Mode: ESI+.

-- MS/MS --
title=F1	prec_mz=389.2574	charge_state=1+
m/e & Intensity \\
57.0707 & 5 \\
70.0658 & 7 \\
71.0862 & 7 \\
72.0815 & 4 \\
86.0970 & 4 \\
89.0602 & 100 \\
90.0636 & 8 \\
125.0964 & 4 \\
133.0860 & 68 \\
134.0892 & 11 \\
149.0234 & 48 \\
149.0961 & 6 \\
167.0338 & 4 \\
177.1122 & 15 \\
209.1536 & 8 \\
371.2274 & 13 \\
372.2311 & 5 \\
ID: Likely Octaethylene glycol, OCCOCCOCCOCCOCCOCCOCCOCCO (C16H34O9, [M+NH4]+). Likely class: Organooxygen compounds. The selected precursor is its M+1 isotope peak. Estimated probability 0.83. Retention time: 2.4 min.

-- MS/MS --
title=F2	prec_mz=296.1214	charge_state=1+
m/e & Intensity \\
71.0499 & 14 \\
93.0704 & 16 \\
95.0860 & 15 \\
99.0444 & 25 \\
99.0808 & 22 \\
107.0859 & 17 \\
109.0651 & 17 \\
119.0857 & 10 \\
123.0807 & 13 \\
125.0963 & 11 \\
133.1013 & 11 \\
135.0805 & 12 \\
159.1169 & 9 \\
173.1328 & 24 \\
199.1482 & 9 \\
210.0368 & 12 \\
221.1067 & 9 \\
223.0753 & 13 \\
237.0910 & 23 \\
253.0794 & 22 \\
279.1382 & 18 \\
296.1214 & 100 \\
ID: The ion is C17H18N3S+. Retention time: 3.1 min.

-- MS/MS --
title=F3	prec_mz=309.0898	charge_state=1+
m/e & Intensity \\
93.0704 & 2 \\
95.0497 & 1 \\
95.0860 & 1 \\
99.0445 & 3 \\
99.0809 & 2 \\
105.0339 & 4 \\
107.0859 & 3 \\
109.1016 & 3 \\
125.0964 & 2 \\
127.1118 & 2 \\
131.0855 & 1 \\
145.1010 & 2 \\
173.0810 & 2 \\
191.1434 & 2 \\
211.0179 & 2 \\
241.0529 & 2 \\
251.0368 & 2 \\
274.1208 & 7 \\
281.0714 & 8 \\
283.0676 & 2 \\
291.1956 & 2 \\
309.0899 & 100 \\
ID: alprazolam, Cc1nnc2n1-c1ccc(Cl)cc1C(c1ccccc1)=NC2; C17H13ClN4, [M+H]+. No standard was run. Retention time: 3.9 min.

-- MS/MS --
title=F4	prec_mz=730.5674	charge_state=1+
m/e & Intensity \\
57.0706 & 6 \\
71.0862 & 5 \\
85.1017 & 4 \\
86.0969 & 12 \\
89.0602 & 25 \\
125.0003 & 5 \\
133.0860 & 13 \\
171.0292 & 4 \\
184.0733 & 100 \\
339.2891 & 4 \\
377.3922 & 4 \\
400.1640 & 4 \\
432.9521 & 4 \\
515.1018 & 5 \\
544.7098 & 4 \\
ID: Small ions: 133.0860 C6H13O3+, 89.0602 C4H9O2+, 86.0969 C5H12N+. Retention time: 6.8 min.

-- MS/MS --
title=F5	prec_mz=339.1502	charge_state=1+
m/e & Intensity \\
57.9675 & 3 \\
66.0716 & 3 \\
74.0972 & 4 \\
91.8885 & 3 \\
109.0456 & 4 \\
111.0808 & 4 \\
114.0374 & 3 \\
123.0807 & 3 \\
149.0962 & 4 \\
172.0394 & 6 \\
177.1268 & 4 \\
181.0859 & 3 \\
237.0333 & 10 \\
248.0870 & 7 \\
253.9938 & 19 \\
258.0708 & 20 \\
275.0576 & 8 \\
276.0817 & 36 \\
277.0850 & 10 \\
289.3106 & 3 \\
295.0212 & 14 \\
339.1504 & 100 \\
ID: Precursor loses C3H9NO2 to 248.0870. Small ions: 149.0962 C10H13O+, 123.0807 C8H11O+, 111.0808 C7H11O+. Retention time: 3.4 min.

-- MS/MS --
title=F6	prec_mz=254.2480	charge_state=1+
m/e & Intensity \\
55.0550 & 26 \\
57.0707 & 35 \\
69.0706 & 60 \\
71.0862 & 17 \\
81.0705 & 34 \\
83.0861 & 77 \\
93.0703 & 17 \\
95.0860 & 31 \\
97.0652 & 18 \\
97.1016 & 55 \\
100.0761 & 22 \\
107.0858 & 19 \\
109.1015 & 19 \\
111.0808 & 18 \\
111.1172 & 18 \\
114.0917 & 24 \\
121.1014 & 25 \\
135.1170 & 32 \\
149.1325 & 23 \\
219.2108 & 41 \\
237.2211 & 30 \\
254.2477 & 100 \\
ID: Likely formula C16H31NO ([M+H]+, ion C16H32NO+). Likely class: Fatty Acyls. Estimated probability 0.75. Retention time: 6.0 min.
Assigned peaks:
- 254.2477 = C16H32NO+ (precursor)
- 237.2211 = C16H29O+ loss of NH3
- 219.2108 = C16H27+ loss of H2O + NH3
- 135.1170 = C10H15+
- 121.1014 = C9H13+
- 114.0917 = C6H12NO+
- 111.1172 = C8H15+
- 111.0808 = C7H11O+
- 109.1015 = C8H13+
- 107.0858 = C8H11+
- 100.0761 = C5H10NO+
- 97.1016 = C7H13+
- 97.0652 = C6H9O+
- 95.0860 = C7H11+
- 93.0703 = C7H9+
- 83.0861 = C6H11+
- 81.0705 = C6H9+
- 71.0862 = C5H11+
- 69.0706 = C5H9+
- 57.0707 = C4H9+
- 55.0550 = C4H7+

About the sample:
Organism: Homo sapiens
Instrument: Q Exactive
Study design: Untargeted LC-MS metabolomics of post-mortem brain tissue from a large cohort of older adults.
Run details: material: brain tissue
Data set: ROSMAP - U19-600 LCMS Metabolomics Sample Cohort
